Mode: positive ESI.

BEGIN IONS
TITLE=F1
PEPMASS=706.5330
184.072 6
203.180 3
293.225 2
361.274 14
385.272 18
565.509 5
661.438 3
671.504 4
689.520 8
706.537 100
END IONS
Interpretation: Ion formula probably C38H77NO8P+. This scan alone may not settle the call. RT = 422 s.
Assigned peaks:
706.537 = precursor
671.504 = C38H72O7P+ (loss of H2O + NH3)
361.274 = C23H37O3+
203.180 = C15H23+

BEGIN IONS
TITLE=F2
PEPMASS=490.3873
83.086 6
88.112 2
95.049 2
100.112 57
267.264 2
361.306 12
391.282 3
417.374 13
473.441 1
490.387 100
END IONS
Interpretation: Ion formula probably C30H52NO4+. RT = 503 s.
Assigned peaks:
490.387 = precursor
417.374 = C28H49O2+ (loss of C2H3NO2)
100.112 = C6H14N+
88.112 = C5H14N+
83.086 = C6H11+

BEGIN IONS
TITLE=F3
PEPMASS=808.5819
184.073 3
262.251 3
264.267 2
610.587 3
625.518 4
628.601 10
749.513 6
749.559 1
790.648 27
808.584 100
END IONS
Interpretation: Ion formula probably C44H84NNaO8P+. Class: Glycerophospholipids. RT = 451 s.
Assigned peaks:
808.584 = precursor
749.513 = C41H75NaO8P+ (loss of C3H9N)
610.587 = C40H77NNaO+
262.251 = C16H33NNa+

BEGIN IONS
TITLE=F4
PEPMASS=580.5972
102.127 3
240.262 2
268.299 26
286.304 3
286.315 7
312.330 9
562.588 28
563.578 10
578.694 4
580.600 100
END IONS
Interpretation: Reads as inorganic or metal-containing ion. This scan alone may not settle the call. RT = 508 s

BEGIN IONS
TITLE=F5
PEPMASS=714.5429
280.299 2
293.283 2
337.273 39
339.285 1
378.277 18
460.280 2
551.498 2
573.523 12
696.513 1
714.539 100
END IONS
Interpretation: Ion formula probably C40H77NO7P+. RT = 415 s.
Assigned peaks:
714.539 = precursor
573.523 = C38H69O3+
460.280 = C23H43NO6P+
337.273 = C21H37O3+
280.299 = C19H38N+

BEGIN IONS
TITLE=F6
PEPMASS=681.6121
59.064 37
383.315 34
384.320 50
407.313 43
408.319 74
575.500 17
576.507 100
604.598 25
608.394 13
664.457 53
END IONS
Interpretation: The ion is C41H81N2O5+. This ion alone may not settle the call. RT = 509 s

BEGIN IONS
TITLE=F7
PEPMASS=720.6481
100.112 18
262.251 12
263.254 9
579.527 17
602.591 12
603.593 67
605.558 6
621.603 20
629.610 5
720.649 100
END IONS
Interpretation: Ion formula probably C45H86NO5+. RT = 484 s.
Assigned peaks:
720.649 = precursor
629.610 = C39H81O5+ (loss of C6H5N)
602.591 = C40H76NO2+
262.251 = C18H32N+
100.112 = C6H14N+
Structure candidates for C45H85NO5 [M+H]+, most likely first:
CCCCCCCCC=CCCCCCCCC(=O)OCC(COCCN(CC)CC)OC(=O)CCCCCCCC=CCCCCCCCC: 0.25
other: 0.75

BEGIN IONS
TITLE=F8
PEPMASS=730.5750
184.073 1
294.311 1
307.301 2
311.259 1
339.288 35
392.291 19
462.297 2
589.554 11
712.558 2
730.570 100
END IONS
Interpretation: Tentatively the lipid PE O-36:2 (C41H80NO7P, [M+H]+). RT = 461 s.
Assigned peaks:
730.570 = precursor
589.554 = C39H73O3+
462.297 = C23H45NO6P+
392.291 = C20H43NO4P+
339.288 = C21H39O3+
307.301 = C21H39O+

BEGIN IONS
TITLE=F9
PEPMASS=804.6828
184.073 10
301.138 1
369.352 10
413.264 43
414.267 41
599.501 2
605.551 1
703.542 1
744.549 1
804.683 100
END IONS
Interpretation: Likely formula C46H94NO7P ([M+H]+, ion C46H95NO7P+). Class: Glycerophospholipids. This scan alone may not settle the call. RT = 510 s.
Assigned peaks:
804.683 = precursor
413.264 = C19H42O7P+
369.352 = C27H45+
184.073 = C5H15NO4P+

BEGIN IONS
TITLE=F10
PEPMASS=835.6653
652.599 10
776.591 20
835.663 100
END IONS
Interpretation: [M+Na]+ of SM 42:2;O2, C47H93N2O6P. RT = 458 s.
Assigned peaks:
835.663 = precursor
776.591 = C44H84NNaO6P+ (loss of C3H9N)

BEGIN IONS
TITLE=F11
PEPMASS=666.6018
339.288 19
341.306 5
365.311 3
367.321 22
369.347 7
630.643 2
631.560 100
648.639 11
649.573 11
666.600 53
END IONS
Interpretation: Ion formula probably C41H80NO5+. This scan alone may not settle the call. RT = 511 s

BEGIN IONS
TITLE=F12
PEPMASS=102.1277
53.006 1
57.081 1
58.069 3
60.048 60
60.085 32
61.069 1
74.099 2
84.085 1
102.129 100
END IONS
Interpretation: Ion formula probably C6H16N+. RT = 467 s

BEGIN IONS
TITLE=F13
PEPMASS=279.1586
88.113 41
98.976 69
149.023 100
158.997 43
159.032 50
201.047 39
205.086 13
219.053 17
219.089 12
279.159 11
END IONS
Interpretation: Probably not a sample metabolite as such: calcium adduct ion, CaC10H27N2O4+. RT = 506 s

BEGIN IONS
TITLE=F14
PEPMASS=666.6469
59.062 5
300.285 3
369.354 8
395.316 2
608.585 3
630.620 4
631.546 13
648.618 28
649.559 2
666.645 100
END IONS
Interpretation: Reads as inorganic or metal-containing ion. This scan alone may not settle the call. RT = 497 s

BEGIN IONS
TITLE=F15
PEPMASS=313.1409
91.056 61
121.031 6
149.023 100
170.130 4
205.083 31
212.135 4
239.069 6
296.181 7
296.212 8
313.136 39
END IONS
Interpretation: Likely Benzyl butyl phthalate, CCCCOC(=O)c1ccccc1C(=O)OCc1ccccc1 or a close isomer (C19H20O4, [M+H]+). Class: Benzene and substituted derivatives. This scan alone may not settle the call. RT = 465 s.
Assigned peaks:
239.069 = C15H11O3+ (loss of C4H10O)
149.023 = C8H5O3+
Structure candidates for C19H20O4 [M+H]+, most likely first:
Benzyl butyl phthalate, CCCCOC(=O)c1ccccc1C(=O)OCc1ccccc1: 0.79
other: 0.21

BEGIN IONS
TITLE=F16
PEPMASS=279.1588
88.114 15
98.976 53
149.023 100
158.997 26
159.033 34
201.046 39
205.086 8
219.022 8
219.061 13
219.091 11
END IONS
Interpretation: Probably not a sample metabolite as such: calcium adduct ion, CaC10H27N2O4+. RT = 465 s

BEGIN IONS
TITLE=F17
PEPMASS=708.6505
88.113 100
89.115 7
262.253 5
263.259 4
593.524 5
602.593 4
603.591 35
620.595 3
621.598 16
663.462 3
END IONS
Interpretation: By mass alone: 88.113 C5H14N+. Ranked ion formulas (unconfirmed): C44H86NO5+ (score 0.79, explains 72%). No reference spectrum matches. RT = 484 s

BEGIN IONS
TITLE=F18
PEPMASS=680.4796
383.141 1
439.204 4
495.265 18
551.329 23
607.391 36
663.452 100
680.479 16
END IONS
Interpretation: [M+NH4]+ of C42H63O4P, probably Tris(2,4-di-tert-butylphenyl)phosphate, CC(C)(C)c1ccc(OP(=O)(Oc2ccc(C(C)(C)C)cc2C(C)(C)C)Oc2ccc(C(C)(C)C)cc2C(C)(C)C)c(C(C)(C)C)c1. Class: Organic phosphoric acids and derivatives. RT = 455 s.
Assigned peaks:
680.479 = precursor
663.452 = C42H64O4P+ (loss of NH3)
607.391 = C38H56O4P+ (loss of C4H11N)
551.329 = C34H48O4P+
495.265 = C30H40O4P+
439.204 = C26H32O4P+
Structure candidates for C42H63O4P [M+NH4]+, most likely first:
Tris(2,4-di-tert-butylphenyl)phosphate, CC(C)(C)c1ccc(OP(=O)(Oc2ccc(C(C)(C)C)cc2C(C)(C)C)Oc2ccc(C(C)(C)C)cc2C(C)(C)C)c(C(C)(C)C)c1: 0.73
tris(3,5-ditert-butylphenyl) phosphate, CC(C)(C)c1cc(OP(=O)(Oc2cc(C(C)(C)C)cc(C(C)(C)C)c2)Oc2cc(C(C)(C)C)cc(C(C)(C)C)c2)cc(C(C)(C)C)c1: 0.04
other: 0.23

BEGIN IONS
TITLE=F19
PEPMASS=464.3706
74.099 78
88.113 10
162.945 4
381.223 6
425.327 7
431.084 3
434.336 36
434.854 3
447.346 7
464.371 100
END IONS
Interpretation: Ion formula probably C28H50NO4+. This scan alone may not settle the call. RT = 496 s

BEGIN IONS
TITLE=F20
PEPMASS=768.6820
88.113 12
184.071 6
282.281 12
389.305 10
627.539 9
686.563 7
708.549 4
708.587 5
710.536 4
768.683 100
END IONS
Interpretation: By mass alone: 88.113 C5H14N+. No confident formula. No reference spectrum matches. RT = 512 s

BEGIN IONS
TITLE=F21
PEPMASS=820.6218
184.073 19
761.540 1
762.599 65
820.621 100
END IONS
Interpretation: Ion formula probably C48H87NO7P+. This scan alone may not settle the call. RT = 425 s

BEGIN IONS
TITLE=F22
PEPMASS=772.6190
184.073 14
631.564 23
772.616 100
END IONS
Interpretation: Likely formula C44H86NO7P ([M+H]+, ion C44H87NO7P+). This scan alone may not settle the call. RT = 451 s.
Assigned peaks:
772.616 = precursor
631.564 = C41H75O4+
184.073 = C5H15NO4P+

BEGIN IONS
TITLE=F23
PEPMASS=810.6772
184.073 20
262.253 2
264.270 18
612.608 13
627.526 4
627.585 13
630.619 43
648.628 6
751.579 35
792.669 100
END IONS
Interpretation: Tentatively the lipid HexCer 42:2;O2 (C48H91NO8, [M+H]+). RT = 476 s.
Assigned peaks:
792.669 = C48H90NO7+ (loss of H2O)
648.628 = C42H82NO3+
630.619 = C42H80NO2+
612.608 = C42H78NO+
264.270 = C18H34N+
184.073 = C9H12O4+•

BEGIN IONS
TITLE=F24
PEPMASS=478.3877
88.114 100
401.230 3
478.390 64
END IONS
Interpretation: The ion is C29H52NO4+. This scan alone may not settle the call. RT = 416 s

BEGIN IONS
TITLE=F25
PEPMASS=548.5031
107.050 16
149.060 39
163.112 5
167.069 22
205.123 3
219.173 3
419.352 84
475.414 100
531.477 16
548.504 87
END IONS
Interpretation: Likely Irganox 1076, CCCCCCCCCCCCCCCCCCOC(=O)CCc1cc(C(C)(C)C)c(O)c(C(C)(C)C)c1 or a close isomer (C35H62O3, [M+NH4]+). Class: Fatty Acyls. RT = 490 s.
Assigned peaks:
548.504 = precursor
531.477 = C35H63O3+ (loss of NH3)
475.414 = C31H55O3+ (loss of C4H11N)
419.352 = C27H47O3+
167.069 = C9H11O3+
163.112 = C11H15O+
149.060 = C9H9O2+
107.050 = C7H7O+
Structure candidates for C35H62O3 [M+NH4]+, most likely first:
Irganox 1076, CCCCCCCCCCCCCCCCCCOC(=O)CCc1cc(C(C)(C)C)c(O)c(C(C)(C)C)c1: 0.39
octadecyl 3-(2,3-ditert-butyl-4-hydroxyphenyl)propanoate, CCCCCCCCCCCCCCCCCCOC(=O)CCc1ccc(O)c(C(C)(C)C)c1C(C)(C)C: 0.03
other: 0.58

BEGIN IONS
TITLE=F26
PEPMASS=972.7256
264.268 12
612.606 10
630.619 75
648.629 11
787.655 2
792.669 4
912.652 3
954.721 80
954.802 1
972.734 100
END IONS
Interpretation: Tentatively the lipid Hex2Cer 42:2;O2 (C54H101NO13, [M+H]+). RT = 459 s.
Assigned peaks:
972.734 = precursor
954.721 = C54H100NO12+ (loss of H2O)
792.669 = C48H90NO7+
648.629 = C42H82NO3+
630.619 = C42H80NO2+
612.606 = C42H78NO+
264.268 = C18H34N+

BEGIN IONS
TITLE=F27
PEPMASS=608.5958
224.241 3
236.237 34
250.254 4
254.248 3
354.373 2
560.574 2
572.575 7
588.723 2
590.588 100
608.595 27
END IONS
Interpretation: Tentatively the lipid Cer 39:1;O2 (C39H77NO3, [M+H]+). RT = 496 s.
Assigned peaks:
608.595 = precursor
590.588 = C39H76NO2+ (loss of H2O)
572.575 = C39H74NO+ (loss of 2 H2O)
250.254 = C17H32N+
236.237 = C16H30N+

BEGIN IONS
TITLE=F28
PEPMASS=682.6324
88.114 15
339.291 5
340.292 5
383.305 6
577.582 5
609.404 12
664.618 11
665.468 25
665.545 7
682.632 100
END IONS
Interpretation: Ion formula probably C42H84NO5+. RT = 482 s

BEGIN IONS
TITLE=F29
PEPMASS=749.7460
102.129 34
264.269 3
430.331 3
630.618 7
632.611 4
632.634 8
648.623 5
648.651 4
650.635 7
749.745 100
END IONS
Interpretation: By mass alone: 102.129 C6H16N+. Ranked ion formulas (unconfirmed): C48H97N2O3+ (score 0.09, explains 57%). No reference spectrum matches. RT = 510 s

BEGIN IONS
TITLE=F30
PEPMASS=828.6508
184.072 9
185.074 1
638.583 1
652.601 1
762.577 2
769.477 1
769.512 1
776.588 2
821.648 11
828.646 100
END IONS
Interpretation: Ion formula probably C47H91NO8P+. RT = 453 s

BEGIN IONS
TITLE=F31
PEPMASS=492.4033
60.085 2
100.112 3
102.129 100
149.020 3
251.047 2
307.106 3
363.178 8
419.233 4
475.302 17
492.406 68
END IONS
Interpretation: Ion formula probably C28H55NNaO4+. This ion alone may not settle the call. RT = 465 s

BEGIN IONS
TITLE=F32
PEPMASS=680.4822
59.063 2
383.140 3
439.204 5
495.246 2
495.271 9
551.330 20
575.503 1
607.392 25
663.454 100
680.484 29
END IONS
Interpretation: [M+NH4]+ of C42H63O4P, probably Tris(2,4-di-tert-butylphenyl)phosphate, CC(C)(C)c1ccc(OP(=O)(Oc2ccc(C(C)(C)C)cc2C(C)(C)C)Oc2ccc(C(C)(C)C)cc2C(C)(C)C)c(C(C)(C)C)c1. Class: Organic phosphoric acids and derivatives. RT = 486 s.
Assigned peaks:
680.484 = precursor
663.454 = C42H64O4P+ (loss of NH3)
607.392 = C38H56O4P+ (loss of C4H11N)
551.330 = C34H48O4P+
439.204 = C26H32O4P+
Structure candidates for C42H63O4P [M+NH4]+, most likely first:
Tris(2,4-di-tert-butylphenyl)phosphate, CC(C)(C)c1ccc(OP(=O)(Oc2ccc(C(C)(C)C)cc2C(C)(C)C)Oc2ccc(C(C)(C)C)cc2C(C)(C)C)c(C(C)(C)C)c1: 0.73
tris(3,5-ditert-butylphenyl) phosphate, CC(C)(C)c1cc(OP(=O)(Oc2cc(C(C)(C)C)cc(C(C)(C)C)c2)Oc2cc(C(C)(C)C)cc(C(C)(C)C)c2)cc(C(C)(C)C)c1: 0.04
other: 0.23

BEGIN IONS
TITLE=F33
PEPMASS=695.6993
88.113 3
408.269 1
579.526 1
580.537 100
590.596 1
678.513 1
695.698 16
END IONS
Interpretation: Reads as inorganic or metal-containing ion. RT = 497 s

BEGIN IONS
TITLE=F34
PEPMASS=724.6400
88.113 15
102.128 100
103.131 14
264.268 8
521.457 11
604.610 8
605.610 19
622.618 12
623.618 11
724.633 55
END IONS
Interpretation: By mass alone: 102.128 C6H16N+, 88.113 C5H14N+. No confident formula. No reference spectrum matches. RT = 504 s

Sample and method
Sample origin: Homo sapiens
Study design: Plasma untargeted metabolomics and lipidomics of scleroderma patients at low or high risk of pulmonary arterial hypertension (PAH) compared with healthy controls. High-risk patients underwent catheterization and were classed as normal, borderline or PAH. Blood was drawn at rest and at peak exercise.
Clinical group: healthy control
Method: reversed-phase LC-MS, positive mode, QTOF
Treatment: peak exercise
Material: plasma
Study: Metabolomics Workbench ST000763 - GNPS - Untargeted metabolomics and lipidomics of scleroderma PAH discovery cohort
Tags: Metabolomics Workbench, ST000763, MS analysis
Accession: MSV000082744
